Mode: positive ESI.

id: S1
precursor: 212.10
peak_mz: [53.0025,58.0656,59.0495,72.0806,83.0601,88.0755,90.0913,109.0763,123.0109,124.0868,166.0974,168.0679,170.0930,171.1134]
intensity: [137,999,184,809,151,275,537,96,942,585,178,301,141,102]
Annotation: Small ions: 90.0913 C4H12NO+, 88.0755 C4H10NO+, 72.0806 C4H10N+, 59.0495 C3H7O+, 58.0656 C3H8N+. Eluted at 4.7 min.

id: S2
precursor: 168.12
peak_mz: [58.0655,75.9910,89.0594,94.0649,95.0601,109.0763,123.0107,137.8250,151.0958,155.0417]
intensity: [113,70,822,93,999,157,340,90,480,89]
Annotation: Unassigned. Eluted at 4.7 min.

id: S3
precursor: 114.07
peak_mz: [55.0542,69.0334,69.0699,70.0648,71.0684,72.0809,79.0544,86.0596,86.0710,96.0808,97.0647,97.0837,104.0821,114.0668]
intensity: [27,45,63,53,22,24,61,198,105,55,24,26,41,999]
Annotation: No annotation. Eluted at 4.7 min.

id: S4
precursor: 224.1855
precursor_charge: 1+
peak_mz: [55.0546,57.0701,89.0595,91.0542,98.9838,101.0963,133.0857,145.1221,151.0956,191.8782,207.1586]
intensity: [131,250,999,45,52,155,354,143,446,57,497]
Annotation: No annotation. Eluted at 4.7 min.

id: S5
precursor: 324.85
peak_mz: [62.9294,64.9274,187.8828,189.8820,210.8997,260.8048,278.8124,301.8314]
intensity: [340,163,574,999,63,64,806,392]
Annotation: Likely inorganic or metal-containing ion. Estimated probability 0.80. Eluted at 4.7 min.

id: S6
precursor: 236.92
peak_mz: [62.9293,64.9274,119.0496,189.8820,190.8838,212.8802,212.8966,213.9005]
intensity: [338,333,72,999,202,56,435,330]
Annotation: Likely inorganic or metal-containing ion. Estimated probability 0.80. Eluted at 4.7 min.

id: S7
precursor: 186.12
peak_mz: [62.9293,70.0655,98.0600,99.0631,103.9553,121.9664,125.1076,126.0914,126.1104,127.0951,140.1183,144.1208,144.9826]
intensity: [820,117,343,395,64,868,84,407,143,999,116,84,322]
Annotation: Small ions: 125.1076 C7H13N2+. Eluted at 4.7 min.

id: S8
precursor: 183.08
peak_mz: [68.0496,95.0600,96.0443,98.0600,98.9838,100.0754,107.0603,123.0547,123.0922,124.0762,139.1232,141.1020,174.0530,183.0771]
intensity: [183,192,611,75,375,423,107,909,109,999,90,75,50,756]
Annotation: Unknown. Eluted at 4.8 min.

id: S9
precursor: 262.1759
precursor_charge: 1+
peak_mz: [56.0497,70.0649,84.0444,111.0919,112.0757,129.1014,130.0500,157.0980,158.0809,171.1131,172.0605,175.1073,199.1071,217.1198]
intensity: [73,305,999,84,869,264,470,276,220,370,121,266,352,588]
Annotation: Small ions: 171.1131 C8H15N2O2+, 130.0500 C5H8NO3+, 112.0757 C6H10NO+, 84.0444 C4H6NO+, 70.0649 C4H8N+. Eluted at 4.8 min.

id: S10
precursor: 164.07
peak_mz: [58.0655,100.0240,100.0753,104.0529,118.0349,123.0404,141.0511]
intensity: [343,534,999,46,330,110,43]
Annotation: Small ions: 100.0753 C5H10NO+, 58.0655 C3H8N+. Eluted at 4.8 min.

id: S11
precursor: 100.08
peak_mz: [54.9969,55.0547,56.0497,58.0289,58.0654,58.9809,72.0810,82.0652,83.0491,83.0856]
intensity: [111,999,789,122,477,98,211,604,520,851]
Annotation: Not annotated. Eluted at 4.8 min.

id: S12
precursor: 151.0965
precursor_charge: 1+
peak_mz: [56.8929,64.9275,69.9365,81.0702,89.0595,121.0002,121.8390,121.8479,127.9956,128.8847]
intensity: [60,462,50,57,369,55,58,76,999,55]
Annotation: Small ions: 89.0595 C4H9O2+. Eluted at 4.8 min.

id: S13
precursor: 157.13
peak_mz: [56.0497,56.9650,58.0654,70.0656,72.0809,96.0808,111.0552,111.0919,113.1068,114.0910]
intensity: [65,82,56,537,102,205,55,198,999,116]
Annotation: Small ions: 113.1068 C6H13N2+. Eluted at 4.8 min.

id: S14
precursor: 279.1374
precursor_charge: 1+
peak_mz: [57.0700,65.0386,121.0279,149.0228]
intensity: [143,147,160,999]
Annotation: Small ions: 65.0386 C5H5+, 57.0700 C4H9+. Eluted at 4.8 min.

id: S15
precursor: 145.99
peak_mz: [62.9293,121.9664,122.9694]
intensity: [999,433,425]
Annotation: Likely inorganic or metal-containing ion. Estimated probability 0.80. Eluted at 4.8 min.

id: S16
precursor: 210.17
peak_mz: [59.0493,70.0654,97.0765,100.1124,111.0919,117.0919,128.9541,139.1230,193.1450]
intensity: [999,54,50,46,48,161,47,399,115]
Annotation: Small ions: 139.1230 C8H15N2+, 97.0765 C5H9N2+. Eluted at 4.9 min.

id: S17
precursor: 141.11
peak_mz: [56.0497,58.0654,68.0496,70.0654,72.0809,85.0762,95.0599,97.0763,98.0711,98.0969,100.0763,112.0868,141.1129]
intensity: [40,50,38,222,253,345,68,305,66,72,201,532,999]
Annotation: Small ions: 72.0809 C4H10N+, 58.0654 C3H8N+. Eluted at 4.9 min.

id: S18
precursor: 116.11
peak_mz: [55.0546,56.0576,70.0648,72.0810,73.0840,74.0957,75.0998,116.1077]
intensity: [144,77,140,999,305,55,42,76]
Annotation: Not annotated. Eluted at 4.9 min.

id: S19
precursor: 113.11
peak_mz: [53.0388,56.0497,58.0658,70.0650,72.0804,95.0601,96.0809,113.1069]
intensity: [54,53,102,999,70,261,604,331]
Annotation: No annotation. Eluted at 4.9 min.

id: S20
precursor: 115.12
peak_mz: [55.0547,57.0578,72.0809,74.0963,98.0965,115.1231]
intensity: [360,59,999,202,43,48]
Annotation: Not annotated. Eluted at 4.9 min.

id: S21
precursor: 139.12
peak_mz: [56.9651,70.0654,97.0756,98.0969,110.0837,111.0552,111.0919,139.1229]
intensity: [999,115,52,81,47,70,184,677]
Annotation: Unassigned. Eluted at 4.9 min.

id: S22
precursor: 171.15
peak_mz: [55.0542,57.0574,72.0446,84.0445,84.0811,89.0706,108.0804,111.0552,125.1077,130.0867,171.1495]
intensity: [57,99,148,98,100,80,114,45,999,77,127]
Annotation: Small ions: 125.1077 C7H13N2+, 89.0706 C3H9N2O+, 84.0811 C5H10N+, 84.0445 C4H6NO+, 72.0446 C3H6NO+. Eluted at 4.9 min.

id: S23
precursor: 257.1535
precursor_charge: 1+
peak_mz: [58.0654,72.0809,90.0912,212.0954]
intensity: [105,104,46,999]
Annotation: Small ions: 72.0809 C4H10N+, 58.0654 C3H8N+. Eluted at 4.9 min.

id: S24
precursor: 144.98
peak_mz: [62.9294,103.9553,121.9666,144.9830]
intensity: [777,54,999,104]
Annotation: Likely inorganic or metal-containing ion. Estimated probability 0.80. Eluted at 4.9 min.

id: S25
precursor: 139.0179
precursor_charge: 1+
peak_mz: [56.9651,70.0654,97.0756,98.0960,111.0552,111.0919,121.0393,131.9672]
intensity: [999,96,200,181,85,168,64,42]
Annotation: Likely inorganic or metal-containing ion. Estimated probability 0.80. Eluted at 4.9 min.

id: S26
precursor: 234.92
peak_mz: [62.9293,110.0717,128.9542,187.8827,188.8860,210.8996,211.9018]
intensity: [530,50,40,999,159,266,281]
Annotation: Likely inorganic or metal-containing ion. Estimated probability 0.80. Eluted at 4.9 min.

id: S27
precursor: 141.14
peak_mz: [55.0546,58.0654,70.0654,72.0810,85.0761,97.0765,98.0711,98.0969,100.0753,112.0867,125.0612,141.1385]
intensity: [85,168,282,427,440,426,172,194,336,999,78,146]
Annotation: Small ions: 98.0969 C6H12N+, 97.0765 C5H9N2+, 85.0761 C4H9N2+, 72.0810 C4H10N+, 70.0654 C4H8N+. Eluted at 5.0 min.

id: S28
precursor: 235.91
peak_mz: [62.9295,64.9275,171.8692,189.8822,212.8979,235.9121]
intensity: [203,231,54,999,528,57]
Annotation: Likely inorganic or metal-containing ion. Estimated probability 0.80. Eluted at 5.0 min.

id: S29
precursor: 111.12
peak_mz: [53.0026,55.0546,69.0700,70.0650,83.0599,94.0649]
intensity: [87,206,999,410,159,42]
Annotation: Not annotated. Eluted at 5.0 min.

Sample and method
Organism or sample type: Homo sapiens
Instrument: Q Exactive
Preparation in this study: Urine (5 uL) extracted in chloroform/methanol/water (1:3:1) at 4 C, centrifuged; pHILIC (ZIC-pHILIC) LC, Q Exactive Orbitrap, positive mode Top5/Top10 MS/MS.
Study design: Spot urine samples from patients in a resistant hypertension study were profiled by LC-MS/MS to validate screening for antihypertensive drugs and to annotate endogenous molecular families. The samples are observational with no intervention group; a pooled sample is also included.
Extract: chloroform/methanol/water (1:3:1)
Material: urine
Method: pHILIC, Q Exactive, positive mode MS/MS
Clinical group: resistant hypertension patients
Smoking: NonSmoker
Project: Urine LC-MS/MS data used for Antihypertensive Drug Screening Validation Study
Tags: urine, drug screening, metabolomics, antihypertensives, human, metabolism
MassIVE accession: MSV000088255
